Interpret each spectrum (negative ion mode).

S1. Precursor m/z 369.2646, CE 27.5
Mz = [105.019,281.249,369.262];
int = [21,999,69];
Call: C21H37O5-; most likely C21H38O5 as [M-H]-. No structure assigned. Estimated probability 0.89.
Peak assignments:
281.249: C18H33O2- (loss of C3H4O3)
369.262: C21H37O5- (precursor)

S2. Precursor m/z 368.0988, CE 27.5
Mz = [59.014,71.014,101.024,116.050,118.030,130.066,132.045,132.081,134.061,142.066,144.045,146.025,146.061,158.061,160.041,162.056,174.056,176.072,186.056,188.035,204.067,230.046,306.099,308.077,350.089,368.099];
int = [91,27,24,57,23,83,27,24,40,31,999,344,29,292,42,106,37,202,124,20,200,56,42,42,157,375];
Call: Tentatively O=C(O)CC1(O)C(=O)N(C2OC(CO)C(O)C(O)C2O)c2ccccc21 or a related isomer (C16H19NO9, [M-H]-). Estimated probability 0.52.
Peak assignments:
59.014: C2H3O2-
116.050: C8H6N-
130.066: C9H8N-
134.061: C8H8NO-
144.045: C9H6NO-
158.061: C10H8NO-
160.041: C9H6NO2-
162.056: C9H8NO2-
176.072: C10H10NO2-
186.056: C11H8NO2-
204.067: C11H10NO3-
230.046: C12H8NO4-
306.099: C15H16NO6- (loss of CH2O3)
308.077: C14H14NO7- (loss of C2H4O2)
350.089: C16H16NO8- (loss of H2O)
368.099: C16H18NO9- (precursor)
Structure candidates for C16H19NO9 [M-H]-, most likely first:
O=C(O)CC1(O)C(=O)N(C2OC(CO)C(O)C(O)C2O)c2ccccc21, p=42%
other, p=58%

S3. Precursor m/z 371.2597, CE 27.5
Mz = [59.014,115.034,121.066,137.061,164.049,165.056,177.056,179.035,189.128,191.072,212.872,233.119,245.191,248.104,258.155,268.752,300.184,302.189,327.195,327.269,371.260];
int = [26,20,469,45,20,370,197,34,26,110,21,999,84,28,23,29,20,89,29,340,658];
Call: C24H35O3-; most likely C24H36O3 as [M-H]-. No structure assigned. Estimated probability 0.72.
Peak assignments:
121.066: C8H9O-
137.061: C8H9O2-
165.056: C9H9O3-
177.056: C10H9O3-
191.072: C11H11O3-
233.119: C14H17O3-
245.191: C17H25O-
327.269: C23H35O- (loss of CO2)
371.260: C24H35O3- (precursor)

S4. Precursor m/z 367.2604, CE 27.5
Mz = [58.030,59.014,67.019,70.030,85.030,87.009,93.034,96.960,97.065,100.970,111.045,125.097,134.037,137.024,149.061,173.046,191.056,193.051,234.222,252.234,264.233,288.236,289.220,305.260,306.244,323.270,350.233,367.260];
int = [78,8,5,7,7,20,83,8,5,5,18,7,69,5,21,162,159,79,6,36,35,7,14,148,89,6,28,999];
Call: Tentative composition C20H35N2O4-. Estimated probability 0.64.
Peak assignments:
58.030: C2H4NO-
59.014: C2H3O2-
70.030: C3H4NO-
85.030: C4H5O2-
87.009: C3H3O3-
93.034: C6H5O-
111.045: C6H7O2-
125.097: C8H13O-
134.037: C8H6O2-•
149.061: C9H9O2-
193.051: C10H9O4-
252.234: C16H30NO-
264.233: C17H30NO-
305.260: C19H33N2O- (loss of CH2O3)
306.244: C19H32NO2- (loss of CH3NO2)
350.233: C20H32NO4- (loss of NH3)
367.260: C20H35N2O4- (precursor)

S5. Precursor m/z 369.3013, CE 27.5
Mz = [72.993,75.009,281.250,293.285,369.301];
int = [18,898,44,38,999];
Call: Tentatively 2-icosanoyloxyacetic acid, CCCCCCCCCCCCCCCCCCCC(=O)OCC(=O)O or a related isomer (C22H42O4, [M-H]-). Likely class: Carboxylic acids and derivatives. Estimated probability 0.63.
Peak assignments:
75.009: C2H3O3-
281.250: C18H33O2- (loss of C4H8O2)
293.285: C20H37O- (loss of C2H4O3)
369.301: C22H41O4- (precursor)
Structure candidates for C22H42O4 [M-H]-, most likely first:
2-icosanoyloxyacetic acid, CCCCCCCCCCCCCCCCCCCC(=O)OCC(=O)O, p=63%
other, p=37%

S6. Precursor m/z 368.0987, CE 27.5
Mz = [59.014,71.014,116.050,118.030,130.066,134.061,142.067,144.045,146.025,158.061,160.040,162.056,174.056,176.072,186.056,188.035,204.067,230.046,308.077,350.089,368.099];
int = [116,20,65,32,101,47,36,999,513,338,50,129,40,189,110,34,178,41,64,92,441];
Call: Tentatively O=C(O)CC1(O)C(=O)N(C2OC(CO)C(O)C(O)C2O)c2ccccc21 or a related isomer (C16H19NO9, [M-H]-). Estimated probability 0.52.
Peak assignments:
59.014: C2H3O2-
116.050: C8H6N-
130.066: C9H8N-
134.061: C8H8NO-
144.045: C9H6NO-
158.061: C10H8NO-
160.040: C9H6NO2-
162.056: C9H8NO2-
174.056: C10H8NO2-
176.072: C10H10NO2-
186.056: C11H8NO2-
204.067: C11H10NO3-
230.046: C12H8NO4-
308.077: C14H14NO7- (loss of C2H4O2)
350.089: C16H16NO8- (loss of H2O)
368.099: C16H18NO9- (precursor)
Structure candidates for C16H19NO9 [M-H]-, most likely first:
O=C(O)CC1(O)C(=O)N(C2OC(CO)C(O)C(O)C2O)c2ccccc21, p=42%
other, p=58%

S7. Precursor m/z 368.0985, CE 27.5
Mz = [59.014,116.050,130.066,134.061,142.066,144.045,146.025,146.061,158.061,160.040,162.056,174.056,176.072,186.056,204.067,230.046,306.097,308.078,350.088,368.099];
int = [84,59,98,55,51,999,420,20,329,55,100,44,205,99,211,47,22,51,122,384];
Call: Tentatively O=C(O)CC1(O)C(=O)N(C2OC(CO)C(O)C(O)C2O)c2ccccc21 or a related isomer (C16H19NO9, [M-H]-). Estimated probability 0.52.
Peak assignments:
59.014: C2H3O2-
116.050: C8H6N-
130.066: C9H8N-
134.061: C8H8NO-
142.066: C10H8N-
144.045: C9H6NO-
158.061: C10H8NO-
160.040: C9H6NO2-
162.056: C9H8NO2-
174.056: C10H8NO2-
176.072: C10H10NO2-
186.056: C11H8NO2-
204.067: C11H10NO3-
230.046: C12H8NO4-
308.078: C14H14NO7- (loss of C2H4O2)
350.088: C16H16NO8- (loss of H2O)
368.099: C16H18NO9- (precursor)
Structure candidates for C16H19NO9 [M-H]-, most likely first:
O=C(O)CC1(O)C(=O)N(C2OC(CO)C(O)C(O)C2O)c2ccccc21, p=42%
other, p=58%

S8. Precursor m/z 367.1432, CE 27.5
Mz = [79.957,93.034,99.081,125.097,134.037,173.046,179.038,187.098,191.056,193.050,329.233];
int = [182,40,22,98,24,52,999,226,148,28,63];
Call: Low-mass fragments fit 125.097 C8H13O-. Formula candidates: C15H27O8S- 0.13.

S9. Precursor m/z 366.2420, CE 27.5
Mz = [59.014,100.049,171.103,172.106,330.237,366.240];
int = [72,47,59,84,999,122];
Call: Low-mass fragments fit 59.014 C2H3O2-.

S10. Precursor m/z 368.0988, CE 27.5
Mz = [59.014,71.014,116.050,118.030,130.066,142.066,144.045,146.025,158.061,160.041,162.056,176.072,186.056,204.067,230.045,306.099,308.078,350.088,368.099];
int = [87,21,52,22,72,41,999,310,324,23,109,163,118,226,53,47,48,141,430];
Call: Tentatively O=C(O)CC1(O)C(=O)N(C2OC(CO)C(O)C(O)C2O)c2ccccc21 or a related isomer (C16H19NO9, [M-H]-). Estimated probability 0.52.
Peak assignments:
59.014: C2H3O2-
116.050: C8H6N-
130.066: C9H8N-
142.066: C10H8N-
144.045: C9H6NO-
158.061: C10H8NO-
162.056: C9H8NO2-
176.072: C10H10NO2-
186.056: C11H8NO2-
204.067: C11H10NO3-
230.045: C12H8NO4-
306.099: C15H16NO6- (loss of CH2O3)
308.078: C14H14NO7- (loss of C2H4O2)
350.088: C16H16NO8- (loss of H2O)
368.099: C16H18NO9- (precursor)
Structure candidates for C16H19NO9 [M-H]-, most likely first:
O=C(O)CC1(O)C(=O)N(C2OC(CO)C(O)C(O)C2O)c2ccccc21, p=42%
other, p=58%

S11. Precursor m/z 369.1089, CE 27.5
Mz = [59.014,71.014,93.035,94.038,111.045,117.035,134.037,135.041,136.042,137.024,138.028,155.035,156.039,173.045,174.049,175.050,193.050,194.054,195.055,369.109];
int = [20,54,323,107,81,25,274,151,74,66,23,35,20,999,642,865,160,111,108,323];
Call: Low-mass fragments fit 111.045 C6H7O2-, 93.035 C6H5O-, 71.014 C3H3O2-. Commonly read as 93.035 (phenolate), though other structures fit.

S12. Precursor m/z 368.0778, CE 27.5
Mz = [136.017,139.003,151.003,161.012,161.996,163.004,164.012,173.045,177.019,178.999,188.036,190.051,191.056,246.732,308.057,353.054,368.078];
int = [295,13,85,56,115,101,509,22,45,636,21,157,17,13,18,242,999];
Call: Tentative composition C19H14NO7-. Estimated probability 0.81.
Peak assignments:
136.017: C7H4O3-•
177.019: C9H5O4-
190.051: C10H8NO3-
353.054: C18H11NO7-•
368.078: C19H14NO7- (precursor)

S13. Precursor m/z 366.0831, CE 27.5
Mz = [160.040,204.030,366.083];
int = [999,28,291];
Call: C16H16NO9-; most likely C16H17NO9 as [M-H]-. No structure assigned. Estimated probability 1.00.
Peak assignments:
160.040: C9H6NO2-
366.083: C16H16NO9- (precursor)
Structure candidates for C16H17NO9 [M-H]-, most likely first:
Xanthurenate-8-O-glucoside, O=C(O)c1cc(O)c2cccc(OC3OC(CO)C(O)C(O)C3O)c2n1, p=35%
Zeanoside B, O=C(O)c1cc(=O)[nH]c2c(OC3OC(CO)C(O)C(O)C3O)cccc12, p=16%
O=C(O)c1cc(OC2OC(CO)C(O)C(O)C2O)nc2c(O)cccc12 (in silico), p=3%
other, p=46%

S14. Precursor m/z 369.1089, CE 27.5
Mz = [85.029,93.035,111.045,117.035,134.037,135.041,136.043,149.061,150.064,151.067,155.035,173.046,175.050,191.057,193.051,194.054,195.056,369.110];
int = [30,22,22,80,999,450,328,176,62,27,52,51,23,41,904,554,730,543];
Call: C19H17N2O6-; most likely C19H18N2O6 as [M-H]-. No structure assigned. Estimated probability 0.81.
Peak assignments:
117.035: C8H5O-
134.037: C8H6O2-•
149.061: C9H9O2-
155.035: C7H7O4-
173.046: C7H9O5-
191.057: C7H11O6-
193.051: C10H9O4-
195.056: C12H7N2O-
369.110: C19H17N2O6- (precursor)
Structure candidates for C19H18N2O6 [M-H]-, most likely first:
COc1cc(C=CC(=O)OCC(=O)NNC(=O)c2ccccc2)ccc1O, p=14%
other, p=86%

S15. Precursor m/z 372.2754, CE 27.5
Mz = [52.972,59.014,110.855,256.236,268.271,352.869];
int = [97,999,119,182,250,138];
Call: Tentative composition C20H38NO5-. Estimated probability 0.87.
Peak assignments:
59.014: C2H3O2-

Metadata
Study organism: Coptis chinensis
Instrument: Q Exactive
Dataset: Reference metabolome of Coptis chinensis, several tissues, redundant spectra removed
